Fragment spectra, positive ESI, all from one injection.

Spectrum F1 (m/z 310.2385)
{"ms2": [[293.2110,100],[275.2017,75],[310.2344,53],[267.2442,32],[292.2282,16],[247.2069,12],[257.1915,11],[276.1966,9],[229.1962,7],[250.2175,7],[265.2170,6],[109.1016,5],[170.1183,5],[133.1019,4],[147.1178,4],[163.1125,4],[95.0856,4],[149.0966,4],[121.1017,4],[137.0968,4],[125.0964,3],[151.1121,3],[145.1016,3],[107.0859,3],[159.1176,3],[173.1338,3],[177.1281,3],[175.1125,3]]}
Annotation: Losses from the precursor: NH3 to 293.2110, H2O to 292.2282, H2O + NH3 to 275.2017. Formula: undetermined. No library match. Eluted at 3.4 min.

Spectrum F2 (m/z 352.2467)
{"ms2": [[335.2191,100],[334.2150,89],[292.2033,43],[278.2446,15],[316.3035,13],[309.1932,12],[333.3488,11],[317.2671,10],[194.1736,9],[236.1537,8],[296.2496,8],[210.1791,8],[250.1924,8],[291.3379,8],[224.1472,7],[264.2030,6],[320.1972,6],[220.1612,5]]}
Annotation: Losses from the precursor: NH3 to 335.2191, C2H2O3 to 278.2446. Formula: undetermined. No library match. Eluted at 3.4 min.

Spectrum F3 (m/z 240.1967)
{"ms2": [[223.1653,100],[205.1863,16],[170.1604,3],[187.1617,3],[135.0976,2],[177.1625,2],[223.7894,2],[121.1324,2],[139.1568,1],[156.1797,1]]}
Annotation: Tentative composition C14H26NO2+. Much of the strong signal is not assigned to this ion. Eluted at 3.4 min.

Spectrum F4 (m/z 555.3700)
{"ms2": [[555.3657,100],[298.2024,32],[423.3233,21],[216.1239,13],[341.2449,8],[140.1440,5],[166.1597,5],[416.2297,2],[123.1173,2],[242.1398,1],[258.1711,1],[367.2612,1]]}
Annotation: Small ions: 166.1597 C11H20N+, 140.1440 C9H18N+, 123.1173 C9H15+. Formula: undetermined. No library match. Eluted at 3.5 min.

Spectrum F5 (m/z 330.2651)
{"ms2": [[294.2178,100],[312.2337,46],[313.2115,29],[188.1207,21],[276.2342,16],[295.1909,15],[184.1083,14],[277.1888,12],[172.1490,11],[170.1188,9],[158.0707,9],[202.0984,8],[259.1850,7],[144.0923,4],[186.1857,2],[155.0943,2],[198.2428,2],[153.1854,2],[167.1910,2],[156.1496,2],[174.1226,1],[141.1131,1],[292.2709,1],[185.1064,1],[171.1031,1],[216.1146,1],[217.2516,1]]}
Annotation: The ion is C18H36NO4+. A better scan would help confirm this. Eluted at 3.8 min.

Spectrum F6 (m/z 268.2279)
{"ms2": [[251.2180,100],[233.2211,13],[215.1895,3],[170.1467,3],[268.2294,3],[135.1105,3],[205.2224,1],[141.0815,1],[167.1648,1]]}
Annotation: The ion is C16H30NO2+. A better scan would help confirm this. Much of the strong signal is not assigned to this ion. Eluted at 4.2 min.

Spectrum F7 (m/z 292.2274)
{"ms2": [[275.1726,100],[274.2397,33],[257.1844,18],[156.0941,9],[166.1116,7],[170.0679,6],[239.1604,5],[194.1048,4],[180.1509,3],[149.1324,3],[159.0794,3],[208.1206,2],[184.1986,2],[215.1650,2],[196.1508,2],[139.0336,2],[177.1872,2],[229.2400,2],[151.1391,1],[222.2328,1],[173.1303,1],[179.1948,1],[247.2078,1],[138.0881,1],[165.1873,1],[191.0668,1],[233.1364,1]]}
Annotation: The ion is C18H30NO2+. Another ion of the same compound would help confirm this. Much of the strong signal is not assigned to this ion. Eluted at 4.3 min.

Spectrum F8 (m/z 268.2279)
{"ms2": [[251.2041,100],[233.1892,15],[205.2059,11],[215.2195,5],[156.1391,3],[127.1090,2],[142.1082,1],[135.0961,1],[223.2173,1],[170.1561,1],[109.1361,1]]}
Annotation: Tentative composition C16H30NO2+. Eluted at 4.7 min.

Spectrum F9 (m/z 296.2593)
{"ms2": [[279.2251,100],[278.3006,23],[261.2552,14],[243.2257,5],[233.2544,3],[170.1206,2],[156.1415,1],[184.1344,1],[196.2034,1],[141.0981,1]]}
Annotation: The ion is C18H34NO2+. A better scan would help confirm this. Much of the strong signal is not assigned to this ion. Eluted at 4.7 min.

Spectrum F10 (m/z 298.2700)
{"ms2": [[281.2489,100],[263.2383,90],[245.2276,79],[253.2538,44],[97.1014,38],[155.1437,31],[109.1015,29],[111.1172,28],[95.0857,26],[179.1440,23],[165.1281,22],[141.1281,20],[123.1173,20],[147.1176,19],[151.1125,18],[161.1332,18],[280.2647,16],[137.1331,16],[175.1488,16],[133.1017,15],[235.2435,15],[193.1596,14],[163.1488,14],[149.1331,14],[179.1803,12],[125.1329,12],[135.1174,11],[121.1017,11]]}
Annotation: Small ions: 97.1014 C7H13+, 95.0857 C7H11+. Formula: undetermined. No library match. Eluted at 4.7 min.

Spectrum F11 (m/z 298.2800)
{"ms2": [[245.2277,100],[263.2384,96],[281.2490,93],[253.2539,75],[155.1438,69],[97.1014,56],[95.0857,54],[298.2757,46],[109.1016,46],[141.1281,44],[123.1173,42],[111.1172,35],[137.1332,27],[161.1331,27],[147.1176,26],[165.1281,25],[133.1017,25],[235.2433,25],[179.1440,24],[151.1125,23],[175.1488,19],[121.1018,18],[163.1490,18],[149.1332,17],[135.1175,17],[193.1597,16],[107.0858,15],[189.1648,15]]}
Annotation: Small ions: 97.1014 C7H13+, 95.0857 C7H11+. Formula: undetermined. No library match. Eluted at 4.9 min.

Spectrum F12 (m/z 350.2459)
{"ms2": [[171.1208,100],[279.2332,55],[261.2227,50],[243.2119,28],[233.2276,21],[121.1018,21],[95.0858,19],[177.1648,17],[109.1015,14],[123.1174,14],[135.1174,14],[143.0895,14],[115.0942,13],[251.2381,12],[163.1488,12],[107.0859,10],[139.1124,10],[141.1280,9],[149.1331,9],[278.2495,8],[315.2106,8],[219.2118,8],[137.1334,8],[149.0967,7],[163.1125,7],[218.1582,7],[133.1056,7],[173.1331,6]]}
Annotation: Small ions: 173.1331 C13H17+, 163.1488 C12H19+, 149.1331 C11H17+, 137.1334 C10H17+, 135.1174 C10H15+, 123.1174 C9H15+, 121.1018 C9H13+, 109.1015 C8H13+, 107.0859 C8H11+, 95.0858 C7H11+. Formula: undetermined. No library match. Eluted at 5.4 min.

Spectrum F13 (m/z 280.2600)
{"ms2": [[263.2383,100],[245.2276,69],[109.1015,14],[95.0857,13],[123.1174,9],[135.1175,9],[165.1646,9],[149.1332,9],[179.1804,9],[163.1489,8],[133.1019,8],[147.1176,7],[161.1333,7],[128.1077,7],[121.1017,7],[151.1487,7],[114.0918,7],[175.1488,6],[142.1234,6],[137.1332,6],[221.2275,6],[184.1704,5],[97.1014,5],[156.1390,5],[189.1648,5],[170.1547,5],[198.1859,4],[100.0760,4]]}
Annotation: Formula: undetermined. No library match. Eluted at 5.6 min.

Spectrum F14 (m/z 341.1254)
{"ms2": [[150.0671,100,"C7H8N3O+"],[178.0622,73,"C8H8N3O2+"],[152.0589,43],[153.0667,27,"C7H9N2O2+ from *Nc1ccc(C)cc1[N+](=O)[O-]"],[94.0654,19,"C6H8N+ from *Nc1ccccc1"],[135.0561,13,"C7H7N2O+"],[248.0682,11,"C11H10N3O4+ from *C(=O)C(=NNc1ccc(C)cc1[N+](=O)[O-])C(C)=O"],[220.0731,8,"C10H10N3O3+ from *C(=NNc1ccc(C)cc1[N+](=O)[O-])C(C)=O"],[120.0451,7,"C7H6NO+ from *C(=O)Nc1ccccc1"],[122.0607,6,"C7H8NO+ from *C(=O)Nc1ccccc1"],[105.0578,4],[104.0499,4],[323.1159,3],[176.0718,2],[151.0510,2],[105.0451,2],[93.0576,1],[147.0564,1],[136.0640,1]]}
Annotation: Likely alpha-(o-Nitro-p-tolylazo)acetoacetanilide, CC(=O)C(=NNc1ccc(C)cc1[N+](=O)[O-])C(=O)Nc1ccccc1 (C17H16N4O4, [M+H]+). Eluted at 6.4 min.
Chance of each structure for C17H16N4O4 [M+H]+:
78% alpha-(o-Nitro-p-tolylazo)acetoacetanilide, CC(=O)C(=NNc1ccc(C)cc1[N+](=O)[O-])C(=O)Nc1ccccc1
22% none of these

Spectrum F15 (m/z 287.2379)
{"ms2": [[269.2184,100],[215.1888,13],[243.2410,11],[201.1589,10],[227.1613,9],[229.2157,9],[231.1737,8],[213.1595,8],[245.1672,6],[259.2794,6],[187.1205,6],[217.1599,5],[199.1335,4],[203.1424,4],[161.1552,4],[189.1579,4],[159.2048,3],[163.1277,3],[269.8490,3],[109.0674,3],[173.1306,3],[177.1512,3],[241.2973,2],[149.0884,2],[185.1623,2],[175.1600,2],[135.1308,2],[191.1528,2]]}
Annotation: The ion is C20H31O+. A better scan would help confirm this. Much of the strong signal is not assigned to this ion. Eluted at 6.6 min.

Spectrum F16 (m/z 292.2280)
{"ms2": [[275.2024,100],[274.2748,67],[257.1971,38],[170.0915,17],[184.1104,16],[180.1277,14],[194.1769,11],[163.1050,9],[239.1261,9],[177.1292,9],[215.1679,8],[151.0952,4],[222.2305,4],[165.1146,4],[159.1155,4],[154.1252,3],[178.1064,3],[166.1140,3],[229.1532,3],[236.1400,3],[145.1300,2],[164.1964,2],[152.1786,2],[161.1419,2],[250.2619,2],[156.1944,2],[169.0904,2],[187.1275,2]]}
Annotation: The ion is C18H30NO2+. Much of the strong signal is not assigned to this ion. Eluted at 6.9 min.

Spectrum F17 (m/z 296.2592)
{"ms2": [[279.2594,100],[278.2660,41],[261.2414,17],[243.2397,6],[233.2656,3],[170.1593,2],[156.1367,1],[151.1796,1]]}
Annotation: The ion is C18H34NO2+. A better scan would help confirm this. Much of the strong signal is not assigned to this ion. Eluted at 7.1 min.

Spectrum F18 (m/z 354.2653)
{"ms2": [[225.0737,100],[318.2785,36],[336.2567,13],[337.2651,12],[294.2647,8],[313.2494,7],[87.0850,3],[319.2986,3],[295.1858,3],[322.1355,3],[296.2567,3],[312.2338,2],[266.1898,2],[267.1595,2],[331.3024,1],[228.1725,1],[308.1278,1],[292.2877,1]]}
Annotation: Tentative composition C20H36NO4+. A better scan would help confirm this. Much of the strong signal is not assigned to this ion. Eluted at 7.1 min.

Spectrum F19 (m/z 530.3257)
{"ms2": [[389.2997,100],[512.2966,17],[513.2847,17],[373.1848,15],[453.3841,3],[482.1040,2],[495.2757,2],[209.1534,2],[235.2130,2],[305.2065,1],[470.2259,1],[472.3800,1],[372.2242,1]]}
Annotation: Tentative composition C27H49NO7P+. Eluted at 7.7 min.

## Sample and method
Instrument: LTQ Velos ETD
Sample: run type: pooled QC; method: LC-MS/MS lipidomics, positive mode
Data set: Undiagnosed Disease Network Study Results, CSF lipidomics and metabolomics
